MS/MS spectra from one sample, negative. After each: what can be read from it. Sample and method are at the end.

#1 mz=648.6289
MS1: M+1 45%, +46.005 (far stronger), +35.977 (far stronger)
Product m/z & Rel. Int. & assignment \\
104.9521 & 5 &  \\
239.2378 & 7 & C16H31O- \\
347.3321 & 12 & C24H43O- \\
365.3433 & 7 & C24H45O2- \\
390.3746 & 43 & C26H48NO- \\
406.3724 & 6 &  \\
600.6105 & 13 &  \\
616.5992 & 13 &  \\
648.6299 & 100 & precursor \\
-> Tentatively the lipid Cer 42:1;O2 (C42H83NO3, [M-H]-). Observed at 800 s. Collision energy 25.

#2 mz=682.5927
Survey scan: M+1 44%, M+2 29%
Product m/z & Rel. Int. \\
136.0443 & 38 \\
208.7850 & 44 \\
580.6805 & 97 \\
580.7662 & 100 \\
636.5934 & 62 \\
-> Reads as inorganic or metal-containing ion. Observed at 753 s. Collision energy 25.

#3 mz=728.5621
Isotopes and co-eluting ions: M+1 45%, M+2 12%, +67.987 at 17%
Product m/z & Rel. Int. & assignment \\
281.2487 & 100 & C18H33O2- \\
309.2801 & 14 & C20H37O2- \\
446.3041 & 3 &  \\
464.3149 & 8 & C23H47NO6P- \\
728.5602 & 17 & precursor \\
-> C41H79NO7P-; most likely C41H80NO7P as [M-H]-. No structure assigned. Likely class: Glycerophospholipids. Observed at 689 s. Collision energy 25.

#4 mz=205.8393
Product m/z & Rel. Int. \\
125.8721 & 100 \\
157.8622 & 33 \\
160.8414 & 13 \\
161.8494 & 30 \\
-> Reads as inorganic or metal-containing ion. Observed at 979 s. Collision energy 25.

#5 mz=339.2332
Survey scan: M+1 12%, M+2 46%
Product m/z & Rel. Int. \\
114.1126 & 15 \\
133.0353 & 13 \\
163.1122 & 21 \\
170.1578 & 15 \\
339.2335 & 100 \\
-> Tentative composition C23H31O2-. Observed at 937 s. Collision energy 25.

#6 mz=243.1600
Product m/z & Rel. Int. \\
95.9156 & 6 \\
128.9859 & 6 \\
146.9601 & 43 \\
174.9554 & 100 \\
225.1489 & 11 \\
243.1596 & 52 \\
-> Tentative composition C13H23O4-. Some main peaks are unassigned, so the spectrum may be mixed. The spectrum may be mixed. Observed at 1006 s. Collision energy 25.

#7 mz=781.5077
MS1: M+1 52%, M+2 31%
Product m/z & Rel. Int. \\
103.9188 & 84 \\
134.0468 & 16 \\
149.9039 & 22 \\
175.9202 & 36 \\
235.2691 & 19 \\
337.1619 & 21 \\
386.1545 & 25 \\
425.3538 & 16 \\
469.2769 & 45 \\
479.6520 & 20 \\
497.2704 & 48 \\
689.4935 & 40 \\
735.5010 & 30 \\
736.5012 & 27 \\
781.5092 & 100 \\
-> Precursor loses CH2O2 to 735.5010. Observed at 777 s. Collision energy 25.

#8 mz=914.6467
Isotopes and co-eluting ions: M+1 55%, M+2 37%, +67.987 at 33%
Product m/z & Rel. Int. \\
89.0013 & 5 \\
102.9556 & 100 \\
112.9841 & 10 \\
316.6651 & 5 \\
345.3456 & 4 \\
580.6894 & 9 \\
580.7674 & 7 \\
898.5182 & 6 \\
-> Tentative composition C48H94NNaO11P-. Another ion of the same compound would help confirm this. Observed at 738 s. Collision energy 25.

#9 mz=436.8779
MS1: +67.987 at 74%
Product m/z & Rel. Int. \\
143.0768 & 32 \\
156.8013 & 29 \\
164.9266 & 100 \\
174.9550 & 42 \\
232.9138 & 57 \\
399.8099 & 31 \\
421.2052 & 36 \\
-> Reads as inorganic or metal-containing ion. Observed at 886 s. Collision energy 25.

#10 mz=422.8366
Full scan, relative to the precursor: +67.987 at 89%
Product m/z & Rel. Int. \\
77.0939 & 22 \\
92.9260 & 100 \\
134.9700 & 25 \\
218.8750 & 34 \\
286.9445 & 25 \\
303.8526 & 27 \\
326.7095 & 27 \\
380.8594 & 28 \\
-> Reads as inorganic or metal-containing ion. Observed at 1035 s. Collision energy 25.

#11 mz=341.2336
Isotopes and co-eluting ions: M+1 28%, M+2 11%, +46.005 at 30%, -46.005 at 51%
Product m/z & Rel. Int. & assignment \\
75.0066 & 27 &  \\
91.9189 & 16 &  \\
134.9955 & 15 &  \\
297.2433 & 100 & C18H33O3- (CO2 lost) \\
339.3875 & 19 &  \\
341.2341 & 35 & precursor \\
-> Tentative composition C19H33O5-. Observed at 904 s. Collision energy 25.

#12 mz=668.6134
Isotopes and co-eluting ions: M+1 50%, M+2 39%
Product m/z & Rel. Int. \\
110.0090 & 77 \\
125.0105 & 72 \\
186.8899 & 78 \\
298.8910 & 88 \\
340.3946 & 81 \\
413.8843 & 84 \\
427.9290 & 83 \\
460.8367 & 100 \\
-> Reads as inorganic or metal-containing ion. Observed at 833 s. Collision energy 25.

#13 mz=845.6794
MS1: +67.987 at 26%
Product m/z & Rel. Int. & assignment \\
78.9570 & 6 &  \\
86.9355 & 4 &  \\
168.0423 & 19 & C4H11NO4P- \\
208.0874 & 5 &  \\
264.2213 & 5 &  \\
282.2529 & 7 &  \\
528.6878 & 4 &  \\
595.6655 & 5 &  \\
758.5806 & 5 &  \\
785.6539 & 100 & C45H90N2O6P- (C2H4O2 lost) \\
-> C47H94N2O8P-; most likely C46H93N2O6P as [M+HCOO]-. No structure assigned. Likely class: Sphingolipids. Observed at 738 s. Collision energy 25.

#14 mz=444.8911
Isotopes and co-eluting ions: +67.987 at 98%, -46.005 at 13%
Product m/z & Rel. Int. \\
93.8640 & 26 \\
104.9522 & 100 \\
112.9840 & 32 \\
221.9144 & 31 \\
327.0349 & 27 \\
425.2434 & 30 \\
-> Reads as inorganic or metal-containing ion. Observed at 888 s. Collision energy 25.

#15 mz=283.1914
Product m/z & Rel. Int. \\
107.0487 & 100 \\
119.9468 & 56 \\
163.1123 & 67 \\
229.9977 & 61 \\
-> Tentative composition C16H27O4-. The spectrum may be mixed. Observed at 1009 s. Collision energy 25.

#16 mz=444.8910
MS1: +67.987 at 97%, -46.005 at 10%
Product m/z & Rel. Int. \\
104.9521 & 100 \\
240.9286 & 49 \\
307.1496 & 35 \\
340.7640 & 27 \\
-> Reads as inorganic or metal-containing ion. Observed at 920 s. Collision energy 25.

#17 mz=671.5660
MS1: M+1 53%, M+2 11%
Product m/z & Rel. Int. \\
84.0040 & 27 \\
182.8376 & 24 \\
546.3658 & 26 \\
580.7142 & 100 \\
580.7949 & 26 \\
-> Reads as inorganic or metal-containing ion. Observed at 824 s. Collision energy 25.

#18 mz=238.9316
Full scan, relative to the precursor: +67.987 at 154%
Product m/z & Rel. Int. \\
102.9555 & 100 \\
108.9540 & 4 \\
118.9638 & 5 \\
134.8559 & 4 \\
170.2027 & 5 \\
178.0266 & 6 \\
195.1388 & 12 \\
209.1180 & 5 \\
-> Reads as inorganic or metal-containing ion. Observed at 927 s. Collision energy 25.

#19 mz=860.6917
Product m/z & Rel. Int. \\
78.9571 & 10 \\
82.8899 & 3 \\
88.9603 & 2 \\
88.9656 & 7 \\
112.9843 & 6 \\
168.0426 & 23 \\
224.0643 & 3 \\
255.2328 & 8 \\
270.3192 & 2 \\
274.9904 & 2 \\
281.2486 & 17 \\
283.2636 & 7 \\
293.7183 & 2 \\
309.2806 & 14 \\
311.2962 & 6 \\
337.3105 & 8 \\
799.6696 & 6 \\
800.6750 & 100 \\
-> Likely the lipid SM 42:1;O2 (C47H95N2O6P, [M+HCOO]-). What was isolated is the M+1 isotope of that ion. The spectrum may be mixed. Observed at 720 s. Collision energy 25.

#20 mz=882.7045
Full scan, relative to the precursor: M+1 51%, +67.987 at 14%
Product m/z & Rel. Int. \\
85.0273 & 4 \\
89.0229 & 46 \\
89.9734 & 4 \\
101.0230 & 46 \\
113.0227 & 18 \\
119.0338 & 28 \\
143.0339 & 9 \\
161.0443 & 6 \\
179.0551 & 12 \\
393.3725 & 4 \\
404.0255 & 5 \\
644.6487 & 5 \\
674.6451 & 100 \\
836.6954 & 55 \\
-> Tentatively the lipid HexCer 44:2;O2 (C50H95NO8, [M+HCOO]-). Observed at 775 s. Collision energy 25.

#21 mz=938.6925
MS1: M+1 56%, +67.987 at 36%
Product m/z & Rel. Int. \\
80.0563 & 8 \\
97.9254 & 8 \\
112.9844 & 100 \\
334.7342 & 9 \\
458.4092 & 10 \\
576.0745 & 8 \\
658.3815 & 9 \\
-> Tentative composition C51H97NNaO12-. Another ion of the same compound would help confirm this. Observed at 813 s. Collision energy 25.

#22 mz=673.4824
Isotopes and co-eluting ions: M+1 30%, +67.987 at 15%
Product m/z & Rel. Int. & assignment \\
187.0413 & 47 &  \\
255.2325 & 92 & C16H31O2- \\
281.2478 & 100 & C18H33O2- \\
580.7784 & 64 &  \\
580.8682 & 68 &  \\
-> Tentatively the lipid PA 34:1 (C37H71O8P, [M-H]-). A better scan would help confirm this. Observed at 906 s. Collision energy 25.

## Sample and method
Species: Homo sapiens
MS platform: Thermo Q Exactive Orbitrap
Run details: method: negative ion mode; medium: DMEM with 10% fetal bovine serum; material: renal cancer cells; strain: RCC4; genotype: STBD1 knockdown (shSTBD1); extract: methanol-chloroform lipid extraction
Dataset: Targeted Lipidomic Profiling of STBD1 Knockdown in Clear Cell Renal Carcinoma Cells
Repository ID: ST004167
